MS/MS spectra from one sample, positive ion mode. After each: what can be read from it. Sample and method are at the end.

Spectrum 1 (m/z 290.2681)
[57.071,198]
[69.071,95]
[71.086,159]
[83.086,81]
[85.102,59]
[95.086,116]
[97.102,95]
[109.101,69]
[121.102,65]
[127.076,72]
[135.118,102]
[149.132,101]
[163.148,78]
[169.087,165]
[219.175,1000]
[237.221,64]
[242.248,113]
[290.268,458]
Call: Composition C16H36NO3+; not identified further. Another ion of the same compound would help confirm this. Elutes at 17.4 min. CE 30.

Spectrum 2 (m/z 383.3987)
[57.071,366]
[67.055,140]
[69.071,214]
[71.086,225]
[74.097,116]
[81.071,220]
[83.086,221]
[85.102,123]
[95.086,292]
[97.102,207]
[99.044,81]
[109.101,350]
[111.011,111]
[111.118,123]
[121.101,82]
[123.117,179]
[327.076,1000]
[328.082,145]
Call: Small ions: 121.101 C9H13+, 111.118 C8H15+, 109.101 C8H13+, 99.044 C5H7O2+, 97.102 C7H13+, 95.086 C7H11+, 85.102 C6H13+, 83.086 C6H11+, 74.097 C4H12N+, 71.086 C5H11+, 69.071 C5H9+. Elutes at 17.4 min. CE 30.

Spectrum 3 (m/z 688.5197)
[57.071,29]
[71.086,23]
[87.045,75] "C4H7O2+"
[89.060,1000] "C4H9O2+"
[90.064,25]
[115.057,39]
[131.071,32]
[133.086,624] "C6H13O3+"
[134.090,21]
[159.081,19]
[177.113,112] "C8H17O4+"
[184.072,29]
[267.089,18]
[407.246,35]
[463.309,52]
[464.313,19]
[479.309,21]
[519.367,19]
Call: Likely formula C34H70O12 ([M+NH4]+, ion C34H74NO12+). Likely class: Organooxygen compounds. Confidence 0.86. Elutes at 17.3 min. CE 30.
Chance of each structure for C34H70O12 [M+NH4]+: CCCCCCCCCCCCOCCOCCOCCOCCOCCOCCOCCOCCOCCOCCOCCO 0.36; CCCCCCCCCCC(C)OCCOCCOCCOCCOCCOCCOCCOCCOCCOCCOCCO (in silico) 0.04; something else 0.60

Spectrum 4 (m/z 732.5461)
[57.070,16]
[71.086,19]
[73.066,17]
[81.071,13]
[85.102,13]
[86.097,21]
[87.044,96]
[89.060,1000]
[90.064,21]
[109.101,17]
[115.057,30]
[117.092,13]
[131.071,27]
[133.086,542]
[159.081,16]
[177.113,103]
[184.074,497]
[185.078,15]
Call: Small ions: 133.086 C6H13O3+, 89.060 C4H9O2+, 87.044 C4H7O2+. Commonly read as 133.086 (polyethylene glycol unit), 89.060 (polyethylene glycol unit), though other structures fit. Elutes at 17.4 min. CE 30.

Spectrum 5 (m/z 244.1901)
[57.071,97] "C4H9+"
[67.055,86] "C5H7+"
[69.071,113] "C5H9+"
[74.097,109] "C4H12N+"
[81.071,153] "C6H9+"
[83.086,217] "C6H11+"
[95.086,188] "C7H11+"
[97.102,149] "C7H13+"
[107.086,93] "C8H11+"
[109.101,103] "C8H13+"
[121.101,103] "C9H13+"
[163.148,289] "C12H19+ (loss of CH7NO3)"
[180.175,250] "C12H22N+ (loss of CH2O2 + H2O)"
[181.158,178]
[198.185,101] "C12H24NO+ (loss of CH2O2)"
[201.025,64]
[208.171,95] "C13H22NO+ (loss of 2 H2O)"
[226.180,1000]
Call: Likely formula C13H25NO3 ([M+H]+, ion C13H26NO3+). Likely class: Fatty Acyls. Confidence 0.96. Elutes at 17.5 min. CE 30.
Chance of each structure for C13H25NO3 [M+H]+: 13-amino-13-oxotridecanoic acid, NC(=O)CCCCCCCCCCCC(=O)O (in silico) 0.21; something else 0.79

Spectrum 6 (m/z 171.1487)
[55.055,10]
[69.071,12]
[70.943,14]
[72.045,194] "C3H6NO+ (loss of C6H13N)"
[83.086,42] "C6H11+ (loss of C3H8N2O)"
[89.072,426] "C3H9N2O+ (loss of C6H10)"
[92.050,21] "C6H6N+ (loss of C3H13NO)"
[93.058,19]
[108.942,12]
[110.957,27]
[111.081,8]
[111.969,27]
[112.966,8]
[125.097,7]
[139.963,11]
[157.018,9]
[157.974,7]
[171.149,1000] "C9H19N2O+ (precursor)"
Call: [M+H]+ of C9H18N2O; best candidate, uncertain: 3-Cyclohexyl-1,1-dimethylurea, CN(C)C(=O)NC1CCCCC1. Confidence 0.65. Elutes at 17.5 min. CE 30.
Chance of each structure for C9H18N2O [M+H]+: 3-Cyclohexyl-1,1-dimethylurea, CN(C)C(=O)NC1CCCCC1 0.65; something else 0.35

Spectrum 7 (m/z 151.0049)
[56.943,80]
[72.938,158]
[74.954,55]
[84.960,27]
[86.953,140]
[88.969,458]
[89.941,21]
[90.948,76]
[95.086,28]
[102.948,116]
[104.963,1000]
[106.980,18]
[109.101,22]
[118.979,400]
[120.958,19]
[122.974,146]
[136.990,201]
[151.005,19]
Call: Reads as inorganic or metal-containing ion. Confidence 0.80. Elutes at 17.4 min. CE 30.

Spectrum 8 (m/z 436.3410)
[57.071,784] "C4H9+"
[69.071,221] "C5H9+"
[71.086,1000] "C5H11+"
[74.097,228] "C4H12N+"
[75.027,332]
[77.006,136]
[83.086,188] "C6H11+"
[85.102,593] "C6H13+"
[93.038,178]
[95.016,140]
[97.102,203] "C7H13+"
[109.101,216] "C8H13+"
[111.118,165] "C8H15+"
[117.074,512]
[131.088,183]
[135.083,158]
[149.023,407] "C8H5O3+"
[301.295,167]
Call: Tentative composition C26H46NO4+. Confidence 0.86. Elutes at 17.3 min. CE 30.

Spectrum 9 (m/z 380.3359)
[57.071,299] "C4H9+"
[69.071,83] "C5H9+"
[71.086,323] "C5H11+"
[73.040,52]
[83.086,72] "C6H11+"
[85.102,208] "C6H13+"
[89.060,1000]
[95.086,69] "C7H11+"
[97.102,103] "C7H13+"
[107.071,91] "C4H11O3+"
[109.101,116] "C8H13+"
[111.118,73] "C8H15+"
[133.086,420]
[175.112,75]
[177.113,71]
[195.122,246]
[269.154,72]
[325.216,93]
Call: Likely 3,6,9,12-Tetraoxatetracosan-1-ol, CCCCCCCCCCCCOCCOCCOCCOCCO or a close isomer (C20H42O5, [M+NH4]+). Confidence 0.78. Elutes at 17.4 min. CE 30.
Chance of each structure for C20H42O5 [M+NH4]+: 3,6,9,12-Tetraoxatetracosan-1-ol, CCCCCCCCCCCCOCCOCCOCCOCCO 0.78; 2-[2-[2-[2-(5-methylundecoxy)ethoxy]ethoxy]ethoxy]ethanol, CCCCCCC(C)CCCCOCCOCCOCCOCCO 0.05; something else 0.17

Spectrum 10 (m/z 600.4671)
[57.071,27]
[71.086,29]
[87.044,48] "C4H7O2+"
[89.060,1000] "C4H9O2+"
[115.057,22]
[131.071,19]
[133.086,671] "C6H13O3+"
[134.090,25]
[177.113,156] "C8H17O4+"
[216.967,46]
[221.102,27]
[232.961,136]
[234.978,19]
[250.970,45]
[473.382,102]
[474.391,51]
[529.446,43]
[530.453,23]
Call: Likely Polidocanol, CCCCCCCCCCCCOCCOCCOCCOCCOCCOCCOCCOCCOCCO or a close isomer (C30H62O10, [M+NH4]+). Likely class: Organooxygen compounds. Confidence 0.84. Elutes at 17.3 min. CE 30.
Chance of each structure for C30H62O10 [M+NH4]+: Polidocanol, CCCCCCCCCCCCOCCOCCOCCOCCOCCOCCOCCOCCOCCO 0.84; something else 0.16

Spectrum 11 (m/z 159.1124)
[51.941,23]
[57.071,24]
[70.030,34]
[72.045,1000] "C3H6NO+ (loss of C4H9NO)"
[72.938,134]
[90.948,46]
[97.970,29]
[102.092,83] "C5H12NO+ (loss of C2H3NO)"
[104.963,35]
[113.060,24]
[114.055,443] "C5H8NO2+ (loss of C2H7N)"
[117.070,25]
[126.927,29]
[127.980,163]
[131.974,69]
[144.937,27]
[145.990,91]
[159.113,301] "C7H15N2O2+ (precursor)"
Call: [M+H]+ of C7H14N2O2; best candidate, uncertain: N,N-dimethylmorpholine-4-carboxamide, CN(C)C(=O)N1CCOCC1. Confidence 0.55. Elutes at 17.5 min. CE 30.
Chance of each structure for C7H14N2O2 [M+H]+: N,N-dimethylmorpholine-4-carboxamide, CN(C)C(=O)N1CCOCC1 0.55; something else 0.45

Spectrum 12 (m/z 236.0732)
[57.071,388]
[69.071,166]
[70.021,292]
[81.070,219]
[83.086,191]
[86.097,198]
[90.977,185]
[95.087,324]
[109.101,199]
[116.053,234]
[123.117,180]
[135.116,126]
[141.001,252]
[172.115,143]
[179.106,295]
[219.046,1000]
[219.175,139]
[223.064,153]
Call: Tentative composition C12H14NO2S+. Elutes at 17.4 min. CE 30.

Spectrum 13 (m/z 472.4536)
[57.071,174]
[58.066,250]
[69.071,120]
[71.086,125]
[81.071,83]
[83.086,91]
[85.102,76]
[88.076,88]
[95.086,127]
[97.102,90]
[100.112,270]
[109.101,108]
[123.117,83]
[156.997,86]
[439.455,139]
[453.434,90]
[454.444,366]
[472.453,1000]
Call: Small ions: 109.101 C8H13+, 100.112 C6H14N+, 97.102 C7H13+, 95.086 C7H11+, 88.076 C4H10NO+, 85.102 C6H13+, 83.086 C6H11+, 81.071 C6H9+, 71.086 C5H11+. Elutes at 17.4 min. CE 30.

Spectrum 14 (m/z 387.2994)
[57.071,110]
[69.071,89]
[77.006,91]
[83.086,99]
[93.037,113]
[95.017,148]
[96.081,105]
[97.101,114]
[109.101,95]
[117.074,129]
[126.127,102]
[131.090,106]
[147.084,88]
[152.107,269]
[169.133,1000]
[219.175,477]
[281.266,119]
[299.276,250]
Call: Small ions: 109.101 C8H13+, 97.101 C7H13+, 96.081 C6H10N+, 83.086 C6H11+, 69.071 C5H9+. Elutes at 17.4 min. CE 30.

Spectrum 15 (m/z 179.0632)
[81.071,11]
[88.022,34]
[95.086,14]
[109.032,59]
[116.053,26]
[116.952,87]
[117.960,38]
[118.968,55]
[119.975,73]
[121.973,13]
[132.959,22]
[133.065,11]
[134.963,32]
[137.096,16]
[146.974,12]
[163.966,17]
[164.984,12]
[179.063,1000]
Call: Not annotated. Elutes at 17.3 min. CE 30.

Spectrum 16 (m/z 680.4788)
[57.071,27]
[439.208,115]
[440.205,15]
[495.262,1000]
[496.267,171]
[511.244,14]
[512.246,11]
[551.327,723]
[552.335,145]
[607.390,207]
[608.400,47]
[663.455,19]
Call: Tentative composition C42H67NO4P+. This scan alone may not settle the call. Elutes at 17.5 min. CE 30.

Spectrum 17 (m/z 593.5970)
[282.280,25]
[309.329,229]
[310.312,1000] "C20H40NO+"
[311.315,102]
[327.339,184] "C20H43N2O+"
[328.342,20]
[338.343,27]
Call: Likely CCCCCCCCCCCCCCCCCC(=O)NCCNC(=O)CCCCCCCCCCCCCCCCC or a close isomer (C38H76N2O2, [M+H]+). Confidence 0.75. Elutes at 17.4 min. CE 30.
Chance of each structure for C38H76N2O2 [M+H]+: CCCCCCCCCCCCCCCCCC(=O)NCCNC(=O)CCCCCCCCCCCCCCCCC 0.75; something else 0.25

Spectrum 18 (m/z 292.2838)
[57.071,307] "C4H9+"
[69.071,55] "C5H9+"
[71.086,351] "C5H11+"
[81.071,46] "C6H9+"
[83.086,38]
[85.102,243] "C6H13+"
[89.060,560]
[95.086,55] "C7H11+"
[107.071,660] "C4H11O3+"
[109.101,59] "C8H13+"
[111.118,28]
[123.117,66] "C9H15+"
[135.116,29]
[145.048,30]
[149.023,1000]
[149.134,39]
[219.175,287]
[220.178,308]
Call: Likely formula C16H34O3 ([M+NH4]+, ion C16H38NO3+). Confidence 0.93. Elutes at 17.4 min. CE 30.
Chance of each structure for C16H34O3 [M+NH4]+: 2-(2-dodecoxyethoxy)ethanol, CCCCCCCCCCCCOCCOCCO 0.14; 2-[2-(9-methylundecoxy)ethoxy]ethanol, CCC(C)CCCCCCCCOCCOCCO 0.03; something else 0.83

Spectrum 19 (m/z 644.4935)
[57.071,13]
[71.086,12]
[73.066,18]
[87.045,58] "C4H7O2+"
[89.060,1000] "C4H9O2+"
[90.064,19]
[115.057,17]
[131.071,26]
[133.086,627] "C6H13O3+"
[134.090,18]
[177.113,123] "C8H17O4+"
Call: Likely formula C32H66O11 ([M+NH4]+, ion C32H70NO11+). Confidence 0.88. Elutes at 17.3 min. CE 30.
Chance of each structure for C32H66O11 [M+NH4]+: CCCCCCCCCCCCOCCOCCOCCOCCOCCOCCOCCOCCOCCOCCO 0.37; CC(C)CC(C)CC(CC(C)C)OCCOCCOCCOCCOCCOCCOCCOCCOCCOCCO 0.06; CCCCCCCCCCC(C)OCCOCCOCCOCCOCCOCCOCCOCCOCCOCCO (in silico) 0.04; something else 0.53

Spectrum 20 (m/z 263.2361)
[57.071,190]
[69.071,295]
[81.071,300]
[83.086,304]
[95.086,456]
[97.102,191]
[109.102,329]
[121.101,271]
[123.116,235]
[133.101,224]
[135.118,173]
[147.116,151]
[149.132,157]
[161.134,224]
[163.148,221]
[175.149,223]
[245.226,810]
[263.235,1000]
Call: Small ions: 135.118 C10H15+, 121.101 C9H13+, 109.102 C8H13+, 97.102 C7H13+, 95.086 C7H11+, 83.086 C6H11+. Elutes at 17.5 min. CE 30.

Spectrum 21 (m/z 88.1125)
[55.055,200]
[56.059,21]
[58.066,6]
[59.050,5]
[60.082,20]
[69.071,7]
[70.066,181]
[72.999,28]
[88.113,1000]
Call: Losses from the precursor: C2H4 to 60.082. Elutes at 17.5 min. CE 30.

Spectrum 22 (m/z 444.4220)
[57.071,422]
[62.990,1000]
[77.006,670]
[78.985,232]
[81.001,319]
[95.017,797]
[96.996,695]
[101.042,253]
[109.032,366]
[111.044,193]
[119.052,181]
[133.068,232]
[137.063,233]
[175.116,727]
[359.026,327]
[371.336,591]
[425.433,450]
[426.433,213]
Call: Small ions: 111.044 C6H7O2+. Elutes at 17.4 min. CE 30.

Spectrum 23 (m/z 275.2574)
[57.071,864] "C4H9+"
[69.071,32]
[71.086,1000] "C5H11+"
[81.071,49] "C6H9+"
[85.102,581] "C6H13+"
[88.076,33]
[89.061,788]
[95.086,30]
[105.034,44]
[107.071,408] "C4H11O3+"
[109.101,28]
[149.023,480]
[156.999,29]
[181.071,67]
[197.065,38]
[242.248,147]
[256.264,37]
[257.224,33]
Call: Likely 2-(2-dodecoxyethoxy)ethanol, CCCCCCCCCCCCOCCOCCO or a close isomer (C16H34O3, [M+H]+). Likely class: Organooxygen compounds. Confidence 0.75. Elutes at 17.4 min. CE 30.
Chance of each structure for C16H34O3 [M+H]+: 2-(2-dodecoxyethoxy)ethanol, CCCCCCCCCCCCOCCOCCO 0.75; something else 0.25

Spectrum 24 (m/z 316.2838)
[57.071,1000] "C4H9+"
[61.011,236]
[69.071,336] "C5H9+"
[71.086,950] "C5H11+"
[75.027,265]
[81.071,534] "C6H9+"
[83.086,506] "C6H11+"
[85.102,609] "C6H13+"
[93.037,238]
[95.086,633] "C7H11+"
[97.102,449] "C7H13+"
[109.101,506] "C8H13+"
[117.074,247]
[123.116,352] "C9H15+"
[137.133,218] "C10H17+"
[235.241,266]
[245.226,643]
[263.235,604]
Call: Likely formula C18H34O3 ([M+NH4]+, ion C18H38NO3+). Confidence 0.76. Elutes at 17.5 min. CE 30.
Chance of each structure for C18H34O3 [M+NH4]+: FA 18:1+1O, CCCCCCCCC1OC1CCCCCCCC(=O)O 0.30; 10-Oxooctadecanoic acid, CCCCCCCCC(=O)CCCCCCCCC(=O)O 0.09; something else 0.61

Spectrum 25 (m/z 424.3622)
[57.071,333] "C4H9+"
[69.071,91] "C5H9+"
[71.086,352] "C5H11+"
[73.041,105]
[77.006,57]
[83.086,66] "C6H11+"
[85.102,205] "C6H13+"
[88.076,61]
[89.060,1000]
[95.086,74] "C7H11+"
[97.102,84] "C7H13+"
[109.101,71] "C8H13+"
[111.118,64] "C8H15+"
[133.086,474]
[149.023,197]
[177.113,88]
[239.148,99]
[322.309,50]
Call: Likely Laureth-5, CCCCCCCCCCCCOCCOCCOCCOCCOCCO or a close isomer (C22H46O6, [M+NH4]+). Confidence 0.83. Elutes at 17.5 min. CE 30.
Chance of each structure for C22H46O6 [M+NH4]+: Laureth-5, CCCCCCCCCCCCOCCOCCOCCOCCOCCO 0.37; CCCCCCCCC(C)CCOCCOCCOCCOCCOCCO 0.05; something else 0.58

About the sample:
Species: Homo sapiens
MS platform: Agilent 6545 QTOF
Sample: genotype: KDM2B knockdown (shKDM2B); material: breast cancer cells; extract: 80% methanol; strain: MDA-MB-231; chromatography: Reversed phase; Agilent InfityLab Poroshell 120 SB-C18 (100 x 2.1mm, 2.7um)
Project: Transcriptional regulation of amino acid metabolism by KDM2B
